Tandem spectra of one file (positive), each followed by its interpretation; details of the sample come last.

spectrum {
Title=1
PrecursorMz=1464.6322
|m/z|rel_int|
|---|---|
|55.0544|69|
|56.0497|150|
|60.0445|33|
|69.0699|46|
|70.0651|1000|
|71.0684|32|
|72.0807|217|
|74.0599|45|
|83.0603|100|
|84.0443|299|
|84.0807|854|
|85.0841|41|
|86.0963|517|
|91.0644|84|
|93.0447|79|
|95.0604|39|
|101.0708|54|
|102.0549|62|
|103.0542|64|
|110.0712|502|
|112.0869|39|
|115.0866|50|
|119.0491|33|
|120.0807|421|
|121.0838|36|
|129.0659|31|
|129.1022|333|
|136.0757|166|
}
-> Small ions: 136.0757 C8H10NO+, 129.1022 C6H13N2O+, 120.0807 C8H10N+, 110.0712 C5H8N3+, 103.0542 C8H7+, 102.0549 C4H8NO2+, 101.0708 C4H9N2O+, 93.0447 C5H5N2+, 86.0963 C5H12N+, 84.0807 C5H10N+, 84.0443 C4H6NO+, 83.0603 C4H7N2+, 72.0807 C4H10N+, 70.0651 C4H8N+, 56.0497 C3H6N+, 55.0544 C4H7+. Eluted at 326 s.

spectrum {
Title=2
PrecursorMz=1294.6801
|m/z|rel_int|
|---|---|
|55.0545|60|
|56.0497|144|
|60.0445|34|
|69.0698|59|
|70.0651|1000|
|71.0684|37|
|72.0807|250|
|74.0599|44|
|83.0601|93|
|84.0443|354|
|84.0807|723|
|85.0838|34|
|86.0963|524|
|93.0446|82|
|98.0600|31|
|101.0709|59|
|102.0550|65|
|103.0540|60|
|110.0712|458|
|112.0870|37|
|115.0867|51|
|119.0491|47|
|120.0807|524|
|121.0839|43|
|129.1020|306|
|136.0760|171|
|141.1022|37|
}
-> Small ions: 136.0760 C8H10NO+, 129.1020 C6H13N2O+, 120.0807 C8H10N+, 115.0867 C5H11N2O+, 110.0712 C5H8N3+, 103.0540 C8H7+, 102.0550 C4H8NO2+, 101.0709 C4H9N2O+, 93.0446 C5H5N2+, 86.0963 C5H12N+, 84.0807 C5H10N+, 84.0443 C4H6NO+, 83.0601 C4H7N2+, 72.0807 C4H10N+, 70.0651 C4H8N+, 69.0698 C5H9+, 56.0497 C3H6N+, 55.0545 C4H7+. Eluted at 326 s.

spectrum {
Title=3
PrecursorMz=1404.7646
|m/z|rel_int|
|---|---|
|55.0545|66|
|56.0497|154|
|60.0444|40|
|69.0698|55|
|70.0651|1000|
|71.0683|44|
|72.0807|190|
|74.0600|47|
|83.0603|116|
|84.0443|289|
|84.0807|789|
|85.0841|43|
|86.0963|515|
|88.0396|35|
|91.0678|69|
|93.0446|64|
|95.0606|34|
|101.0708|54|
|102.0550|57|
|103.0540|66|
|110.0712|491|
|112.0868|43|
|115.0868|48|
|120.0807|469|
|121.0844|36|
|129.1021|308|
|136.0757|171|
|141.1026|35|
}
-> Small ions: 136.0757 C8H10NO+, 129.1021 C6H13N2O+, 120.0807 C8H10N+, 110.0712 C5H8N3+, 103.0540 C8H7+, 102.0550 C4H8NO2+, 101.0708 C4H9N2O+, 93.0446 C5H5N2+, 86.0963 C5H12N+, 84.0807 C5H10N+, 84.0443 C4H6NO+, 83.0603 C4H7N2+, 72.0807 C4H10N+, 70.0651 C4H8N+, 69.0698 C5H9+, 56.0497 C3H6N+, 55.0545 C4H7+. Eluted at 326 s.

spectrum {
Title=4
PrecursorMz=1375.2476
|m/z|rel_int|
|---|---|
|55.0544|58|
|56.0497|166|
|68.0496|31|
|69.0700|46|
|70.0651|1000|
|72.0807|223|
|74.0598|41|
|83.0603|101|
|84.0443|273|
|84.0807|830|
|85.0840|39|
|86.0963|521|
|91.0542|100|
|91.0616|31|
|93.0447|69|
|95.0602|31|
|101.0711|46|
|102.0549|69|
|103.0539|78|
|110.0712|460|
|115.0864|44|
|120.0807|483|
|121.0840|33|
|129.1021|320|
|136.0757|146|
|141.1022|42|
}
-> Small ions: 136.0757 C8H10NO+, 129.1021 C6H13N2O+, 120.0807 C8H10N+, 110.0712 C5H8N3+, 103.0539 C8H7+, 102.0549 C4H8NO2+, 93.0447 C5H5N2+, 91.0542 C7H7+, 86.0963 C5H12N+, 84.0807 C5H10N+, 84.0443 C4H6NO+, 83.0603 C4H7N2+, 72.0807 C4H10N+, 70.0651 C4H8N+, 56.0497 C3H6N+, 55.0544 C4H7+. Eluted at 326 s.

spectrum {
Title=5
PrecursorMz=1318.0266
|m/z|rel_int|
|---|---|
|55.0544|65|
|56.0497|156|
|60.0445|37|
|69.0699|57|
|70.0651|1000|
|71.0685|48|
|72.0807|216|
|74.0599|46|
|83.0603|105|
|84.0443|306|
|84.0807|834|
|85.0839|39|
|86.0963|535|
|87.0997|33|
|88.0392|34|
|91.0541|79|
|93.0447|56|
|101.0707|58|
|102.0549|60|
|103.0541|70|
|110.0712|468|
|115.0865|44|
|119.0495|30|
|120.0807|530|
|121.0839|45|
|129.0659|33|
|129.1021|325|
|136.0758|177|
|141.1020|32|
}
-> Small ions: 136.0758 C8H10NO+, 129.1021 C6H13N2O+, 120.0807 C8H10N+, 110.0712 C5H8N3+, 103.0541 C8H7+, 102.0549 C4H8NO2+, 101.0707 C4H9N2O+, 93.0447 C5H5N2+, 91.0541 C7H7+, 86.0963 C5H12N+, 84.0807 C5H10N+, 84.0443 C4H6NO+, 83.0603 C4H7N2+, 72.0807 C4H10N+, 70.0651 C4H8N+, 69.0699 C5H9+, 56.0497 C3H6N+, 55.0544 C4H7+. Eluted at 326 s.

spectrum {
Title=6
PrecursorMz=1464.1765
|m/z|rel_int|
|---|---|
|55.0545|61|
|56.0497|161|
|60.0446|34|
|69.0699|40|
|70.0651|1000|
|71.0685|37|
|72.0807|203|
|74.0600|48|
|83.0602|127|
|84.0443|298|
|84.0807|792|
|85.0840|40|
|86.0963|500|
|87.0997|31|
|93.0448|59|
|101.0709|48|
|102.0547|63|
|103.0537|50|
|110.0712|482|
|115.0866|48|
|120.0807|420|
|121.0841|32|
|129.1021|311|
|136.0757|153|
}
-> Small ions: 136.0757 C8H10NO+, 129.1021 C6H13N2O+, 120.0807 C8H10N+, 110.0712 C5H8N3+, 102.0547 C4H8NO2+, 93.0448 C5H5N2+, 86.0963 C5H12N+, 84.0807 C5H10N+, 84.0443 C4H6NO+, 83.0602 C4H7N2+, 72.0807 C4H10N+, 70.0651 C4H8N+, 56.0497 C3H6N+, 55.0545 C4H7+. Eluted at 327 s.

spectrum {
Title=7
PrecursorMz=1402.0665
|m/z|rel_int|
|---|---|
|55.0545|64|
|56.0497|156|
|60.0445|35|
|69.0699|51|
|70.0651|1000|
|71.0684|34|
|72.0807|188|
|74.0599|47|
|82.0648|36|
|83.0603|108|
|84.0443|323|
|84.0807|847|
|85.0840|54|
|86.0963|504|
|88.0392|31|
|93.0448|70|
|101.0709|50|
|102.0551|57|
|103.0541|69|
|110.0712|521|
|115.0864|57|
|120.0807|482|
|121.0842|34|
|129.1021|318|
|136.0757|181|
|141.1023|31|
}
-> Small ions: 136.0757 C8H10NO+, 129.1021 C6H13N2O+, 120.0807 C8H10N+, 115.0864 C5H11N2O+, 110.0712 C5H8N3+, 103.0541 C8H7+, 102.0551 C4H8NO2+, 101.0709 C4H9N2O+, 93.0448 C5H5N2+, 86.0963 C5H12N+, 84.0807 C5H10N+, 84.0443 C4H6NO+, 83.0603 C4H7N2+, 72.0807 C4H10N+, 70.0651 C4H8N+, 69.0699 C5H9+, 56.0497 C3H6N+, 55.0545 C4H7+. Eluted at 327 s.

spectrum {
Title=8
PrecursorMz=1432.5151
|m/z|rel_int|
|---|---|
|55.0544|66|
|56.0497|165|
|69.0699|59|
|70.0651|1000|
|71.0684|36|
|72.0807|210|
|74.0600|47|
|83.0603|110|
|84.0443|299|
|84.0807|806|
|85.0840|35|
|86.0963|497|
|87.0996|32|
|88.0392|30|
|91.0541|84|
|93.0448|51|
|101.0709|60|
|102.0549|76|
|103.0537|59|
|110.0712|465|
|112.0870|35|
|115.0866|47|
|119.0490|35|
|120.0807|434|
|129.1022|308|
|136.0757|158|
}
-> Small ions: 136.0757 C8H10NO+, 129.1022 C6H13N2O+, 120.0807 C8H10N+, 110.0712 C5H8N3+, 103.0537 C8H7+, 102.0549 C4H8NO2+, 101.0709 C4H9N2O+, 93.0448 C5H5N2+, 91.0541 C7H7+, 86.0963 C5H12N+, 84.0807 C5H10N+, 84.0443 C4H6NO+, 83.0603 C4H7N2+, 72.0807 C4H10N+, 70.0651 C4H8N+, 69.0699 C5H9+, 56.0497 C3H6N+, 55.0544 C4H7+. Eluted at 328 s.

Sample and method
Source: Mus musculus
Instrument: Q Exactive
Preparation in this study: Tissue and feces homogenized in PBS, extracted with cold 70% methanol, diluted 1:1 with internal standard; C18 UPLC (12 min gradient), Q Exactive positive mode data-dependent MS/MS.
Material: blood serum
Extract: 70% methanol
Genotype: Baat knockout
Title: BAAT knockout mouse metabolome
Tags: Mouse, bile acid, BAAT
